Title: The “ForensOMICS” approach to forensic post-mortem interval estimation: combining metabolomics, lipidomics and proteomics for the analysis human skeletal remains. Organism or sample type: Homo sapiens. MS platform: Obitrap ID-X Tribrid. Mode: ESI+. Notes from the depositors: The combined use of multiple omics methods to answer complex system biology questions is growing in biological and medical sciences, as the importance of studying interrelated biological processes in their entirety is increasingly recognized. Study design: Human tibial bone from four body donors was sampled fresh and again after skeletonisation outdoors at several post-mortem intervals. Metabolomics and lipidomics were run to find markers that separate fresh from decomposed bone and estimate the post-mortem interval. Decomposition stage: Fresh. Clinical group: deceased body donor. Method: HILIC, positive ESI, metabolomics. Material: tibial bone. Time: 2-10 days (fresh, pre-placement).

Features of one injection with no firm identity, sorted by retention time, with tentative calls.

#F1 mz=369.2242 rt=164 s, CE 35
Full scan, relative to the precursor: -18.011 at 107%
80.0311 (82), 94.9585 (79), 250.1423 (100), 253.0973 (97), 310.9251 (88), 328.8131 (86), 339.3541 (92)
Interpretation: Best ion formula, uncertain: C18H34NaO6+. Another ion of the same compound would help confirm this. Much of the strong signal is not assigned to this ion.

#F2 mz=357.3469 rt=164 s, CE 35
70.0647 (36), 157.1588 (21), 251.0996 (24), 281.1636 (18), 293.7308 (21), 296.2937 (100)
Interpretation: Best ion formula, uncertain: C21H45N2O2+. This scan alone may not settle the call.
Possible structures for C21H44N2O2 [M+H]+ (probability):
- 3-(hexadecanoylamino)-N,N-dimethylpropan-1-amine oxide, CCCCCCCCCCCCCCCC(=O)NCCC[N+](C)(C)[O-] 0.13
- not listed 0.87
Peak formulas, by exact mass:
- 296.2937 C19H38NO+ loss of C2H7NO
- 157.1588 C10H21O+
- 70.0647 C4H8N+

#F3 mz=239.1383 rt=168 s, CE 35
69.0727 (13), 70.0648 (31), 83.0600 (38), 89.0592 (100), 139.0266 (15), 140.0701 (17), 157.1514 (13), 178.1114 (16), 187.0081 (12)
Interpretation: Best ion formula, uncertain: C12H19N2O3+. The spectrum may be mixed.
Peak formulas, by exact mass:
- 140.0701 C7H10NO2+ loss of C5H9NO
- 139.0266 C6H5NO3+•
- 83.0600 C4H7N2+ loss of C8H12O3
- 70.0648 C4H8N+ loss of C8H11NO3

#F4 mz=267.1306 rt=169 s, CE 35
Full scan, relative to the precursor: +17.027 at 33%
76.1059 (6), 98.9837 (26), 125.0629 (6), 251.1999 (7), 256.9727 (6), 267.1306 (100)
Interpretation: Best ion formula, uncertain: C11H20N2NaO4+. This scan alone may not settle the call.

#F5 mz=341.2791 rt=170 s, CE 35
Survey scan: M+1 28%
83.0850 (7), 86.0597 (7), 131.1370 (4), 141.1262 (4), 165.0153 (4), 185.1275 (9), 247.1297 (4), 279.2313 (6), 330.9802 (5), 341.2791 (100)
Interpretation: Best ion formula, uncertain: C19H37N2O3+.
Peak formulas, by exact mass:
- 341.2791 C19H37N2O3+ (precursor)
- 279.2313 C18H31O2+ loss of CH6N2O
- 185.1275 C9H17N2O2+ loss of C10H20O
- 141.1262 C9H17O+
- 86.0597 C4H8NO+
- 83.0850 C6H11+

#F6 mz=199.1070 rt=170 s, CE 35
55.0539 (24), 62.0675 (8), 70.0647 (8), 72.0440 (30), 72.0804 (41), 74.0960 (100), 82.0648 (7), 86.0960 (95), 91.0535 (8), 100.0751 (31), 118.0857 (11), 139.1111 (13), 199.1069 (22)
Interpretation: C9H15N2O3+; most likely C9H14N2O3 as [M+H]+. No structure assigned. The spectrum may be mixed.
Peak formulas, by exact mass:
- 199.1069 C9H15N2O3+ (precursor)
- 118.0857 C5H12NO2+ loss of C4H3NO
- 100.0751 C5H10NO+ loss of C4H5NO2
- 91.0535 C7H7+ loss of C2H8N2O3
- 86.0960 C5H12N+ loss of C4H3NO3
- 82.0648 C5H8N+ loss of C4H7NO3
- 74.0960 C4H12N+ loss of C5H3NO3
- 72.0804 C4H10N+ loss of C5H5NO3
- 72.0440 C3H6NO+ loss of C6H9NO2
- 70.0647 C4H8N+ loss of C5H7NO3
- 55.0539 C4H7+ loss of C5H8N2O3

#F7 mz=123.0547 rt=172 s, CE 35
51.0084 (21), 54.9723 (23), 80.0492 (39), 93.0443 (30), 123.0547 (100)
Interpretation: C6H7N2O+; most likely C6H6N2O as [M+H]+. No structure assigned. The spectrum may be mixed.
Possible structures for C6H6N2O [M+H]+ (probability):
- Nicotinamide, NC(=O)c1cccnc1 0.48
- Isonicotinamide, NC(=O)c1ccncc1 0.14
- 5H-imidazo[1,2-c][1,3]oxazine, C1=Cc2nccn2CO1 0.06
- not listed 0.32
Peak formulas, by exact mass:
- 123.0547 C6H7N2O+ (precursor)
- 93.0443 C5H5N2+ loss of CH2O
- 80.0492 C5H6N+ loss of HNCO

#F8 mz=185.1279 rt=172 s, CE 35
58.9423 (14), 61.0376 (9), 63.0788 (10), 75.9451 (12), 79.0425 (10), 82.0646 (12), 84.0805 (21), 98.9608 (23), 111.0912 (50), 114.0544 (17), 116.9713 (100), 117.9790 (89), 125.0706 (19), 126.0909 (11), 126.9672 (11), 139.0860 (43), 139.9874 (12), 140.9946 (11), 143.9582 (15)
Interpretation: Best ion formula, uncertain: C9H17N2O2+. This scan alone may not settle the call. Much of the strong signal is not assigned to this ion. The spectrum may be mixed.

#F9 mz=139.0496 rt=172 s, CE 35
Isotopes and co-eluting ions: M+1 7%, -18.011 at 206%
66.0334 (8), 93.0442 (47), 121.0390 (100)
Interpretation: Likely Urocanic acid, O=C(O)C=Cc1cnc[nH]1 or a close isomer (C6H6N2O2, [M+H]+).
Possible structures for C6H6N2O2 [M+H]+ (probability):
- Urocanic acid, O=C(O)C=Cc1cnc[nH]1 0.39
- not listed 0.61
Peak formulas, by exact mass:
- 121.0390 C6H5N2O+ loss of H2O
- 93.0442 C5H5N2+ loss of CH2O2
- 66.0334 C4H4N+ loss of C2H3NO2

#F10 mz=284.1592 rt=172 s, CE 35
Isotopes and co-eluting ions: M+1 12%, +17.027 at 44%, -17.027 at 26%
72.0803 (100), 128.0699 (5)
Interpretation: Best ion formula, uncertain: C13H22N3O4+.
Peak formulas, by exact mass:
- 128.0699 C6H10NO2+ loss of C7H12N2O2
- 72.0803 C4H10N+

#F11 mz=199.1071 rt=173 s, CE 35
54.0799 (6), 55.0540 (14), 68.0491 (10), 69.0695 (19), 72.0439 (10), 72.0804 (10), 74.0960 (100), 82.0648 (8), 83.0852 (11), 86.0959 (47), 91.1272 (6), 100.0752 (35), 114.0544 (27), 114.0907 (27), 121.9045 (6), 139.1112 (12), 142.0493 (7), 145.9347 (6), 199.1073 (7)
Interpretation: C9H15N2O3+; most likely C9H14N2O3 as [M+H]+. No structure assigned. The spectrum may be mixed.
Peak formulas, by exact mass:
- 199.1073 C9H15N2O3+ (precursor)
- 142.0493 C6H8NO3+ loss of C3H7N
- 114.0907 C6H12NO+ loss of C3H3NO2
- 114.0544 C5H8NO2+ loss of C4H7NO
- 100.0752 C5H10NO+ loss of C4H5NO2
- 86.0959 C5H12N+ loss of C4H3NO3
- 83.0852 C6H11+ loss of C3H4N2O3
- 82.0648 C5H8N+ loss of C4H7NO3
- 74.0960 C4H12N+ loss of C5H3NO3
- 72.0804 C4H10N+ loss of C5H5NO3
- 72.0439 C3H6NO+ loss of C6H9NO2
- 69.0695 C5H9+ loss of C4H6N2O3
- 68.0491 C4H6N+ loss of C5H9NO3
- 55.0540 C4H7+ loss of C5H8N2O3

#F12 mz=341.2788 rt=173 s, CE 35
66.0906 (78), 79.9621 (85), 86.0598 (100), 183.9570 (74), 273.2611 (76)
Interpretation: C19H37N2O3+; most likely C19H36N2O3 as [M+H]+. No structure assigned.

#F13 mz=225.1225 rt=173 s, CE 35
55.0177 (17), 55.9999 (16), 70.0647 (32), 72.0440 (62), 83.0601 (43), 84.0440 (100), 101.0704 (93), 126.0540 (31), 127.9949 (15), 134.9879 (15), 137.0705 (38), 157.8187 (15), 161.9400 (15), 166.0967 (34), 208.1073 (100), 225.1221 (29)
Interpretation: Best ion formula, uncertain: C11H17N2O3+. The spectrum may be mixed.
Peak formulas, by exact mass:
- 225.1221 C11H17N2O3+ (precursor)
- 137.0705 C7H9N2O+ loss of C4H8O2
- 126.0540 C6H8NO2+ loss of C5H9NO
- 101.0704 C4H9N2O+ loss of C7H8O2
- 84.0440 C4H6NO+ loss of C7H11NO2
- 83.0601 C4H7N2+ loss of C7H10O3
- 72.0440 C3H6NO+ loss of C8H11NO2
- 70.0647 C4H8N+ loss of C7H9NO3
- 55.0177 C3H3O+ loss of C8H14N2O2

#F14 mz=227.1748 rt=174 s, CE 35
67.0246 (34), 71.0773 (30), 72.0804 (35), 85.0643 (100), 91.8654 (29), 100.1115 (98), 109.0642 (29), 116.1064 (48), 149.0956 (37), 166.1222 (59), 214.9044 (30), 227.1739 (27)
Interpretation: Best ion formula, uncertain: C12H23N2O2+. The spectrum may be mixed.
Peak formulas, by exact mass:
- 227.1739 C12H23N2O2+ (precursor)
- 166.1222 C10H16NO+ loss of C2H7NO
- 149.0956 C10H13O+ loss of C2H10N2O
- 116.1064 C6H14NO+ loss of C6H9NO
- 109.0642 C7H9O+ loss of C5H14N2O
- 100.1115 C6H14N+ loss of C6H9NO2
- 85.0643 C5H9O+ loss of C7H14N2O
- 72.0804 C4H10N+ loss of C8H13NO2

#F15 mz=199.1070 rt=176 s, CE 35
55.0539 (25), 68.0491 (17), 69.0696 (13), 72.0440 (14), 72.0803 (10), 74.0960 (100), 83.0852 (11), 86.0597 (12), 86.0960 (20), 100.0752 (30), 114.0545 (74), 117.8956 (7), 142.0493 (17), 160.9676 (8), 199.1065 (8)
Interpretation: C9H15N2O3+; most likely C9H14N2O3 as [M+H]+. No structure assigned. The spectrum may be mixed.
Peak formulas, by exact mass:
- 199.1065 C9H15N2O3+ (precursor)
- 142.0493 C6H8NO3+ loss of C3H7N
- 114.0545 C5H8NO2+ loss of C4H7NO
- 100.0752 C5H10NO+ loss of C4H5NO2
- 86.0960 C5H12N+ loss of C4H3NO3
- 86.0597 C4H8NO+ loss of C5H7NO2
- 83.0852 C6H11+ loss of C3H4N2O3
- 74.0960 C4H12N+ loss of C5H3NO3
- 72.0803 C4H10N+ loss of C5H5NO3
- 72.0440 C3H6NO+ loss of C6H9NO2
- 69.0696 C5H9+ loss of C4H6N2O3
- 68.0491 C4H6N+ loss of C5H9NO3
- 55.0539 C4H7+ loss of C5H8N2O3

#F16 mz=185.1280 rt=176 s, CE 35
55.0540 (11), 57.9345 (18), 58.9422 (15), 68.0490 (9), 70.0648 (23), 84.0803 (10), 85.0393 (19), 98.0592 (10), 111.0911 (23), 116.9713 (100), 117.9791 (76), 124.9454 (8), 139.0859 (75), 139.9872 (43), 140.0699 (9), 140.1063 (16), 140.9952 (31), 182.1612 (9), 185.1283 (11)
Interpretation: Best ion formula, uncertain: C9H17N2O2+. Much of the strong signal is not assigned to this ion. The spectrum may be mixed.
